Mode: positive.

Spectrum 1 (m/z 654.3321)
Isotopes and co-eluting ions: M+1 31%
#1 581.2432:100 [C29H43O8P2+]
#2 525.1803:42 [C25H35O8P2+]
#3 637.3056:15 [C33H51O8P2+]
#4 393.0862:12 [C15H23O8P2+]
#5 57.0707:5 [C4H9+]
#6 469.1182:5 [C21H27O8P2+]
#7 337.0234:4 [C11H15O8P2+]
#8 102.1282:4
Result: Tentatively CC(C)(C)c1ccc(OP2(=O)OCC3(CO2)COP(=O)(Oc2ccc(C(C)(C)C)cc2C(C)(C)C)OC3)c(C(C)(C)C)c1 (C33H50O8P2, [M+NH4]+). Likely class: Organic phosphoric acids and derivatives. Retention 4.5 min. CE 30.
Candidates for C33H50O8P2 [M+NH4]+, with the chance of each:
CC(C)(C)c1ccc(OP2(=O)OCC3(CO2)COP(=O)(Oc2ccc(C(C)(C)C)cc2C(C)(C)C)OC3)c(C(C)(C)C)c1 0.65
not listed 0.35

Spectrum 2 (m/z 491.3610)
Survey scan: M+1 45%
#1 184.0735:100 [C5H15NO4P+]
#2 86.0971:4 [C5H12N+]
#3 102.1282:4 [C6H16N+]
Result: Ion formula probably C25H52N2O5P+. Retention 4.3 min. CE 30.

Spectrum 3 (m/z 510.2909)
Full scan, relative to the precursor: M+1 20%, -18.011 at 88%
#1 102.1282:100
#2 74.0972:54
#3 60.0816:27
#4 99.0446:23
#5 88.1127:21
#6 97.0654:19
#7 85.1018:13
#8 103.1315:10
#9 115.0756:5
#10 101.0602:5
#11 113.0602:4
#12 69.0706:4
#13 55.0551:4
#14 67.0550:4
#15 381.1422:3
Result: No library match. Ranked ion formulas (unconfirmed): C23H44NO11+ (score 0.83, explains 75%). Assuming C23H44NO11+: assigned ions: 115.0756 C6H11O2+, 113.0602 C6H9O2+, 101.0602 C5H9O2+, 99.0446 C5H7O2+, 97.0654 C6H9O+, 85.1018 C6H13+. Retention 4.4 min. CE 30.

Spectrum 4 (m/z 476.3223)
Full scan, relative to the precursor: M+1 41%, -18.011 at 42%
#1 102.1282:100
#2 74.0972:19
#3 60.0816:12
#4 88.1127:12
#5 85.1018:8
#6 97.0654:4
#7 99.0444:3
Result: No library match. Ranked ion formulas (unconfirmed): C24H46NO8+ (score 0.87, explains 97%). Low-mass fragments fit 102.1282 C6H16N+, 88.1127 C5H14N+, 85.1018 C6H13+, 74.0972 C4H12N+, 60.0816 C3H10N+. Retention 4.3 min. CE 30.

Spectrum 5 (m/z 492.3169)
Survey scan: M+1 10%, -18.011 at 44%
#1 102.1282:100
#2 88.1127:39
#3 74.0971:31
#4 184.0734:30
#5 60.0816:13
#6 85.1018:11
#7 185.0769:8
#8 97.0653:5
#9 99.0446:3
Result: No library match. Ranked ion formulas (unconfirmed): C24H46NO9+ (score 0.87, explains 89%). Assuming C24H46NO9+: main product ions: 97.0653 C6H9O+, 85.1018 C6H13+. Retention 4.4 min. CE 30.

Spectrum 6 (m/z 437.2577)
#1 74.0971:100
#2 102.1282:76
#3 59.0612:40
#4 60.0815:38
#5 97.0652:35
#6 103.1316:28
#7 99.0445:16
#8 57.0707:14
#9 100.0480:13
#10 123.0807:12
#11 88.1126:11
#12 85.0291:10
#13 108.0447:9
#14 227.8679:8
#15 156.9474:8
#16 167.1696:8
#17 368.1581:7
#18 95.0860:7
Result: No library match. No formula scored well. Low-mass fragments fit 123.0807 C8H11O+, 108.0447 C6H6NO+, 102.1282 C6H16N+, 99.0445 C5H7O2+, 97.0652 C6H9O+, 95.0860 C7H11+, 88.1126 C5H14N+, 85.0291 C4H5O2+, 74.0971 C4H12N+, 60.0815 C3H10N+, 59.0612 C2H7N2+. Retention 4.6 min. CE 30.

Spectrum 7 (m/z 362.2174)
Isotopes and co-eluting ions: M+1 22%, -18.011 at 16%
#1 102.1282:100
#2 74.0972:34
#3 99.0446:19 [C5H7O2+]
#4 60.0816:18
#5 97.0653:15 [C6H9O+]
#6 88.1127:11
#7 113.0601:10 [C6H9O2+]
#8 85.1018:10 [C6H13+]
#9 101.0602:6 [C5H9O2+]
#10 111.0808:5 [C7H11O+]
#11 69.0706:4 [C5H9+]
#12 123.0807:4 [C8H11O+]
#13 59.0500:4
#14 57.0343:4
#15 71.0499:4
#16 85.0654:3
#17 115.0756:3
Result: Ion formula probably C17H32NO7+. Retention 4.2 min. CE 30.

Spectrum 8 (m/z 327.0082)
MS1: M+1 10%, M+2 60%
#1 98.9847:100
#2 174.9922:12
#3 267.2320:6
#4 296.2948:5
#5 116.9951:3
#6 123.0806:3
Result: The ion is C9H19Cl3O4P+. Retention 4.4 min. CE 30.

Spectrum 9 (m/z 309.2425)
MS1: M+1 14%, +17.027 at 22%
#1 277.2162:100 [C18H29O2+]
#2 59.0500:93 [C3H7O+]
#3 151.1118:67 [C10H15O+]
#4 71.0863:47 [C5H11+]
#5 107.0859:44 [C8H11+]
#6 95.0861:41 [C7H11+]
#7 81.0705:39 [C6H9+]
#8 93.0704:36 [C7H9+]
#9 67.0550:34 [C5H7+]
#10 109.1016:31 [C8H13+]
#11 57.0708:31 [C4H9+]
#12 165.1275:31 [C11H17O+]
#13 95.0497:30 [C6H7O+]
#14 123.1172:29 [C9H15+]
#15 161.1325:29 [C12H17+]
#16 235.2053:28 [C16H27O+]
#17 69.0706:28 [C5H9+]
#18 147.1167:28 [C11H15+]
Result: Probably FA 18:3;O methyl ester, C19H32O3, as [M+H]+. Retention 4.5 min. CE 30.

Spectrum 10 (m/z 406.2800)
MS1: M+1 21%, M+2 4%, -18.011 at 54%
#1 102.1282:100 [C6H16N+]
#2 88.1127:16 [C5H14N+]
#3 85.1018:11 [C6H13+]
#4 60.0816:11 [C3H10N+]
#5 74.0972:7 [C4H12N+]
Result: Ion formula probably C20H40NO7+. Another ion of the same compound would help confirm this. Retention 4.2 min. CE 30.

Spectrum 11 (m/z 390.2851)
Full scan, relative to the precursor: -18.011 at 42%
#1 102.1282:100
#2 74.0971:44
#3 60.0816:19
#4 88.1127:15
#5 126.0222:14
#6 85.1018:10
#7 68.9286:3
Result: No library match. Ranked ion formulas (unconfirmed): C20H40NO6+ (score 0.77, explains 84%). Low-mass fragments fit 102.1282 C6H16N+, 88.1127 C5H14N+, 85.1018 C6H13+, 74.0971 C4H12N+, 60.0816 C3H10N+. Retention 4.4 min. CE 30.

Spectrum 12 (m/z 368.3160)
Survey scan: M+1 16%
#1 60.0816:100 [C3H10N+]
#2 102.1282:38 [C6H16N+]
#3 101.0602:18 [C5H9O2+]
#4 88.1127:16 [C5H14N+]
#5 74.0971:13 [C4H12N+]
#6 99.0921:4
#7 97.0654:4
#8 59.0500:4
Result: Ion formula probably C22H42NO3+. Retention 4.3 min. CE 30.

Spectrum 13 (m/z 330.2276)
#1 102.1282:100 [C6H16N+]
#2 88.1127:49 [C5H14N+]
#3 60.0816:44 [C3H10N+]
#4 74.0972:40 [C4H12N+]
#5 98.9847:29
#6 85.1019:7 [C6H13+]
#7 123.0807:6 [C8H11O+]
#8 74.0606:6 [C3H8NO+]
#9 97.0653:5 [C6H9O+]
#10 95.0860:4 [C7H11+]
#11 113.0599:4 [C6H9O2+]
#12 57.0707:4
#13 99.0444:4
#14 137.0962:3
Result: Ion formula probably C17H32NO5+. Another ion of the same compound would help confirm this. The spectrum may be mixed. Retention 4.2 min. CE 30.

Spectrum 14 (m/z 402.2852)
#1 102.1282:100 [C6H16N+]
#2 127.1119:58 [C8H15O+]
#3 109.1015:19 [C8H13+]
#4 88.1127:14 [C5H14N+]
#5 74.0971:11 [C4H12N+]
#6 85.1018:9 [C6H13+]
#7 60.0816:8 [C3H10N+]
Result: Ion formula probably C21H40NO6+. The spectrum may be mixed. Retention 4.3 min. CE 30.

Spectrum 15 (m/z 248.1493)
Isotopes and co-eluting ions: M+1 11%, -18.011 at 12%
#1 101.0603:100 [C5H9O2+]
#2 99.0446:96 [C5H7O2+]
#3 74.0972:84
#4 59.0500:80 [C3H7O+]
#5 71.0499:79 [C4H7O+]
#6 113.0601:79 [C6H9O2+]
#7 97.0653:69 [C6H9O+]
#8 171.0652:54 [C8H11O4+]
#9 60.0816:51
#10 57.0344:51 [C3H5O+]
#11 123.0808:47 [C8H11O+]
#12 85.0654:39 [C5H9O+]
#13 111.0809:30 [C7H11O+]
#14 55.0551:22 [C4H7+]
#15 131.0703:21 [C6H11O3+]
#16 213.1122:19 [C11H17O4+]
#17 225.0430:18
#18 95.0860:17 [C7H11+]
Result: Ion formula probably C11H22NO5+. Retention 4.3 min. CE 30.

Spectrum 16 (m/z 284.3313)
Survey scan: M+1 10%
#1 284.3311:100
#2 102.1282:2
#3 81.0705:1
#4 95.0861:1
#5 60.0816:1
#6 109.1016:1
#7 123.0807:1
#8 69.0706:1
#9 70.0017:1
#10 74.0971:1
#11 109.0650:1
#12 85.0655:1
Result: The ion is C19H42N+. Retention 4.3 min. CE 30.

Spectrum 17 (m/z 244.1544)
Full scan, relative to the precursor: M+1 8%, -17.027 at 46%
#1 226.2166:100
#2 167.1068:89 [C10H15O2+]
#3 169.0860:55 [C9H13O3+]
#4 123.0807:48 [C8H11O+]
#5 121.1014:48 [C9H13+]
#6 149.0962:27 [C10H13O+]
#7 226.1803:23
#8 95.0861:23 [C7H11+]
#9 109.0651:22 [C7H9O+]
#10 209.1173:21 [C12H17O3+]
#11 74.0972:21
#12 139.1118:17 [C9H15O+]
#13 198.1856:17
#14 227.1276:15 [C12H19O4+]
#15 209.1536:15
#16 135.1171:14 [C10H15+]
#17 113.0601:13 [C6H9O2+]
#18 181.1218:13 [C11H17O2+]
Result: The ion is C12H22NO4+. Retention 4.3 min. CE 30.

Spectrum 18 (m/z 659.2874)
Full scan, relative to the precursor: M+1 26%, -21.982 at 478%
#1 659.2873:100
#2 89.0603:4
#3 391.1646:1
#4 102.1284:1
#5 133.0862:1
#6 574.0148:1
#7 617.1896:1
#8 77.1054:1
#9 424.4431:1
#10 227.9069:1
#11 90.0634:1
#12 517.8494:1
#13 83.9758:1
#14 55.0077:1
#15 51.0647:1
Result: Ion formula probably C33H50NaO8P2+. Another ion of the same compound would help confirm this. Retention 4.6 min. CE 30.

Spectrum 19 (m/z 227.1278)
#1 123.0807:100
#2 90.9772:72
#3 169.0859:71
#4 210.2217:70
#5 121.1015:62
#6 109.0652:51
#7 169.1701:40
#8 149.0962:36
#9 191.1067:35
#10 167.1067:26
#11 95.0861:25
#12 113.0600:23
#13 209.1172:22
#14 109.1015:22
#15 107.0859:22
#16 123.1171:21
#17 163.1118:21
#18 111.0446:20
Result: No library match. No formula scored well. Losses from the precursor: 2 H2O to 191.1067. Low-mass fragments fit 163.1118 C11H15O+, 149.0962 C10H13O+, 123.1171 C9H15+, 123.0807 C8H11O+, 121.1015 C9H13+, 113.0600 C6H9O2+, 111.0446 C6H7O2+, 109.1015 C8H13+, 109.0652 C7H9O+, 107.0859 C8H11+, 95.0861 C7H11+. The spectrum may be mixed. Retention 4.6 min. CE 30.

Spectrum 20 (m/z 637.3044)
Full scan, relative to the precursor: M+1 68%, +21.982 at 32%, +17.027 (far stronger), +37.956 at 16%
#1 581.2429:100 [C29H43O8P2+]
#2 525.1803:94 [C25H35O8P2+]
#3 393.0862:50 [C15H23O8P2+]
#4 337.0235:42 [C11H15O8P2+]
#5 469.1178:23 [C21H27O8P2+]
#6 57.0707:20 [C4H9+]
#7 147.1169:10 [C11H15+]
#8 239.0467:8 [C11H12O4P+]
#9 83.0497:7 [C5H7O+]
#10 295.1093:4 [C15H20O4P+]
Result: Ion formula probably C33H51O8P2+. Likely class: Organic phosphoric acids and derivatives. Retention 4.5 min. CE 30.

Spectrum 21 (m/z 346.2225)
#1 102.1282:100
#2 74.0971:51
#3 60.0816:31
#4 88.1127:18
#5 113.0601:12 [C6H9O2+]
#6 97.0653:9 [C6H9O+]
#7 85.1018:8 [C6H13+]
#8 99.0445:7 [C5H7O2+]
#9 101.0602:6 [C5H9O2+]
#10 111.0808:4 [C7H11O+]
#11 123.0806:4 [C8H11O+]
#12 57.0707:3
Result: Ion formula probably C17H32NO6+. Retention 4.6 min. CE 30.

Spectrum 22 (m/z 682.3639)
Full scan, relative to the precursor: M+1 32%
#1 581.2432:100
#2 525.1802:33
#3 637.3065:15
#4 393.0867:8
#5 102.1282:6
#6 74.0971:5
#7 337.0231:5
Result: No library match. No formula scored well. Losses from the precursor: C2H7N to 637.3065. Low-mass fragments fit 102.1282 C6H16N+, 74.0971 C4H12N+. Retention 4.5 min. CE 30.

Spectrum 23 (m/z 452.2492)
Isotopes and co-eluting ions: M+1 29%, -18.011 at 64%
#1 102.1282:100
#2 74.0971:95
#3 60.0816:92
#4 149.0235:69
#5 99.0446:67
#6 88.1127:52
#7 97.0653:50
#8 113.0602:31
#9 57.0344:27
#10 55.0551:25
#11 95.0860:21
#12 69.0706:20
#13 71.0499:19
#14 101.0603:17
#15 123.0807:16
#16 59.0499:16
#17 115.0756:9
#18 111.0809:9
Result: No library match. Ranked ion formulas (unconfirmed): C20H38NO10+ (score 0.83, explains 91%). Assuming C20H38NO10+: peaks explained: 149.0235 C8H5O3+, 123.0807 C8H11O+, 115.0756 C6H11O2+, 113.0602 C6H9O2+, 111.0809 C7H11O+, 101.0603 C5H9O2+, 99.0446 C5H7O2+, 97.0653 C6H9O+, 95.0860 C7H11+, 71.0499 C4H7O+, 69.0706 C5H9+, 59.0499 C3H7O+, 57.0344 C3H5O+, 55.0551 C4H7+. Retention 4.3 min. CE 30.

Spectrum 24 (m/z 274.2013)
#1 60.0816:100
#2 88.1127:98
#3 193.1224:71 [C12H17O2+]
#4 239.1278:69
#5 74.0971:65
#6 113.0601:65 [C6H9O2+]
#7 221.1172:48
#8 111.0808:43 [C7H11O+]
#9 101.0602:42 [C5H9O2+]
#10 102.1281:39
#11 211.1329:38 [C12H19O3+]
#12 111.0444:27 [C6H7O2+]
#13 123.0806:24 [C8H11O+]
#14 109.0652:23 [C7H9O+]
#15 97.0653:20 [C6H9O+]
#16 169.0858:20
#17 169.1223:18 [C10H17O2+]
#18 99.0445:15 [C5H7O2+]
Result: Ion formula probably C14H28NO4+. The spectrum may be mixed. Retention 4.4 min. CE 30.

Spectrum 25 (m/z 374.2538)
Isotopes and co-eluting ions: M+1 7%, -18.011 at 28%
#1 102.1282:100 [C6H16N+]
#2 74.0972:33 [C4H12N+]
#3 88.1127:20 [C5H14N+]
#4 60.0816:14 [C3H10N+]
#5 85.1018:9 [C6H13+]
#6 68.9851:3
Result: Ion formula probably C19H36NO6+. Retention 4.4 min. CE 30.

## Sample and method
Source: Homo sapiens
MS platform: Thermo Q Exactive Orbitrap
Strain: MiaPaCa-2
Extract: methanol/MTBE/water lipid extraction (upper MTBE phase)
Material: pancreatic cancer cells
Sample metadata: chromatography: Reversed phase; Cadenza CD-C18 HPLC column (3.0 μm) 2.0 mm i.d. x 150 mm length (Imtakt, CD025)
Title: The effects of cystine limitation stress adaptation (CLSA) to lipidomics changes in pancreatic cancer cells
